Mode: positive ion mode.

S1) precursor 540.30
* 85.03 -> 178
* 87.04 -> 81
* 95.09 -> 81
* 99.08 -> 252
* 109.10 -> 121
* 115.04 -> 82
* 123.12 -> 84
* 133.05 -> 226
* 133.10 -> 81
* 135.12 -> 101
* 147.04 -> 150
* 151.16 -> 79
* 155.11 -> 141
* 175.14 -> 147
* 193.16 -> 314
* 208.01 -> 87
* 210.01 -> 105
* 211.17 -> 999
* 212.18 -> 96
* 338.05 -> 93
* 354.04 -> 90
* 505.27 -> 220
Likely CC1CCC2(O1)C(C)(C)CC(OC1OC(COC3OCC(O)(CO)C3O)C(O)C(O)C1O)CC2(C)O or a close isomer (C24H42O12, [M+NH4]+). Likely class: Organooxygen compounds. Estimated probability 0.89. RT = 141 s.
Ranked candidates for C24H42O12 [M+NH4]+: 89% CC1CCC2(O1)C(C)(C)CC(OC1OC(COC3OCC(O)(CO)C3O)C(O)C(O)C1O)CC2(C)O | 11% none of these

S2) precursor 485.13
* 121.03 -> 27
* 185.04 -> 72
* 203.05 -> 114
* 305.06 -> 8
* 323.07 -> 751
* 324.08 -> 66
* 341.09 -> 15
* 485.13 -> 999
Likely O=C(OCC1OC(OC2(CO)OC(CO)C(O)C2O)C(O)C(O)C1O)c1ccc(O)cc1 or a close isomer (C19H26O13, [M+Na]+). Likely class: Organooxygen compounds. Estimated probability 0.72. RT = 115 s.
Ranked candidates for C19H26O13 [M+Na]+: 13% O=C(OCC1OC(OC2(CO)OC(CO)C(O)C2O)C(O)C(O)C1O)c1ccc(O)cc1 | 4% O=C(OCC1OC(OC2(CO)OC(CO)C(O)C2O)C(O)C(O)C1O)c1ccccc1O | 4% O=C(OC1C(CO)OC(CO)(OC2OC(CO)C(O)C(O)C2O)C1O)c1ccc(O)cc1 | 4% O=C(OC1C(CO)OC(OC2(CO)OC(CO)C(O)C2O)C(O)C1O)c1ccc(O)cc1 | 3% O=C(OC1C(OC2(CO)OC(CO)C(O)C2O)OC(CO)C(O)C1O)c1ccc(O)cc1 | 72% none of these

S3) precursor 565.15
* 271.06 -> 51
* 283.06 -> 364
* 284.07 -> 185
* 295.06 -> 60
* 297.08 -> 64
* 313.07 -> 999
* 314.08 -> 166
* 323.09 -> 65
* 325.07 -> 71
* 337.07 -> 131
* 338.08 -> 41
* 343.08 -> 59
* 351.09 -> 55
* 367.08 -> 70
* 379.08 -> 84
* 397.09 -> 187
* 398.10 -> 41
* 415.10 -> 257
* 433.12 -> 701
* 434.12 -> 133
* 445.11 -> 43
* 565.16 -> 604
[M+H]+ of C26H28O14; a weak lead is O=c1cc(-c2ccc(O)cc2)oc2c(C3OC(CO)C(O)C(O)C3OC3OC(CO)C(O)C3O)c(O)cc(O)c12 or something close to it. Likely class: Flavonoids. Estimated probability 0.52. RT = 134 s.
Ranked candidates for C26H28O14 [M+H]+: 10% Isovitexin 2''-O-arabinoside, O=c1cc(-c2ccc(O)cc2)oc2cc(O)c(C3OC(CO)C(O)C(O)C3OC3OCC(O)C(O)C3O)c(O)c12 | 6% O=c1cc(-c2ccc(O)cc2)oc2c(C3OC(CO)C(O)C(O)C3OC3OCC(O)C(O)C3O)c(O)cc(O)c12 | 4% O=c1cc(-c2ccc(O)cc2)oc2c(C3OC(CO)C(O)C(O)C3OC3OC(CO)C(O)C3O)c(O)cc(O)c12 | 80% none of these

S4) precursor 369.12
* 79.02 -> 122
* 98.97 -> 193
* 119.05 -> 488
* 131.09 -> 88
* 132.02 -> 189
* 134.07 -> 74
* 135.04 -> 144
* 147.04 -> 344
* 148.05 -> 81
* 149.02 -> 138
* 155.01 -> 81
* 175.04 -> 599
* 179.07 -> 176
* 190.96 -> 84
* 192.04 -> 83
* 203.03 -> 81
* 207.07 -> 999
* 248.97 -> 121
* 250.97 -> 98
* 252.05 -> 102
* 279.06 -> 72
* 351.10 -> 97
Ion C17H21O9+, likely [M+H]+ of C17H20O9; structure open. Likely class: Cinnamic acids and derivatives. Estimated probability 0.81. RT = 131 s

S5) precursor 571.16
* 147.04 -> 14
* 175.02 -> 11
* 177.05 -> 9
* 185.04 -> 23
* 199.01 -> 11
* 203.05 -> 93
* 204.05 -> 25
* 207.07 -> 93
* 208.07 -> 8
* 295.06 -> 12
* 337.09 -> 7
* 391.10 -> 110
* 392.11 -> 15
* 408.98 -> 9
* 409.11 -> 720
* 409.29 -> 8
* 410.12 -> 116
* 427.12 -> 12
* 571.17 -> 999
Likely Sibiricose A6, COc1cc(C=CC(=O)OC2C(O)C(CO)OC2(CO)OC2OC(CO)C(O)C(O)C2O)cc(OC)c1O or a close isomer (C23H32O15, [M+Na]+). Estimated probability 0.89. RT = 129 s

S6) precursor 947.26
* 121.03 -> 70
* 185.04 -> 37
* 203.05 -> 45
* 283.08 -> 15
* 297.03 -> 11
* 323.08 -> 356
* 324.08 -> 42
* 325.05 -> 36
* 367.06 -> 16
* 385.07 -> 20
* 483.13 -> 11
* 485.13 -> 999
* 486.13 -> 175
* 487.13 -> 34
[2M+Na]+ of C19H26O13; a weak lead is O=C(OCC1OC(OC2(CO)OC(CO)C(O)C2O)C(O)C(O)C1O)c1ccc(O)cc1 or something close to it. Another ion of the same compound would help confirm this. Estimated probability 0.57. RT = 116 s

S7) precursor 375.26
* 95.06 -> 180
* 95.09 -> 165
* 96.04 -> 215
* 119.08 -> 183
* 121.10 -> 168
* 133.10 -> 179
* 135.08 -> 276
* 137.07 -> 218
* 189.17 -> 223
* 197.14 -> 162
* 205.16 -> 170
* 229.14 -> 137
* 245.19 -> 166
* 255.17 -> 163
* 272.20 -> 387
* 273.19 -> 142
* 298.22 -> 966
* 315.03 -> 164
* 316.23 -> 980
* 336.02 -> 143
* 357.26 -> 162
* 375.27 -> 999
Tentative composition C22H35N2O3+. Estimated probability 0.80. RT = 187 s

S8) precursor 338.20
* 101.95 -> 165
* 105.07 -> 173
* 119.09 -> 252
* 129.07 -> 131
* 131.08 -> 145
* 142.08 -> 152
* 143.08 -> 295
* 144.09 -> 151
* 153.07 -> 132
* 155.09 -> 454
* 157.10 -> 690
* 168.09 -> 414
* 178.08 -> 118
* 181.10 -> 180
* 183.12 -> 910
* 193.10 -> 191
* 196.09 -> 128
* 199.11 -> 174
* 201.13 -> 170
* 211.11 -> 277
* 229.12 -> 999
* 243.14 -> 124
Ion C18H28NO5+, likely [M+NH4]+ of C18H24O5; structure open. Estimated probability 0.77. RT = 203 s

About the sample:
Acquired on: Maxis II HD Bruker q-TOF
Preparation in this study: Pooled natural product standards from 96-well plates; single LC method for both polarities; Maxis II HD Bruker q-TOF, positive ESI, data-dependent MS/MS.
Sample metadata: run type: standard
Title: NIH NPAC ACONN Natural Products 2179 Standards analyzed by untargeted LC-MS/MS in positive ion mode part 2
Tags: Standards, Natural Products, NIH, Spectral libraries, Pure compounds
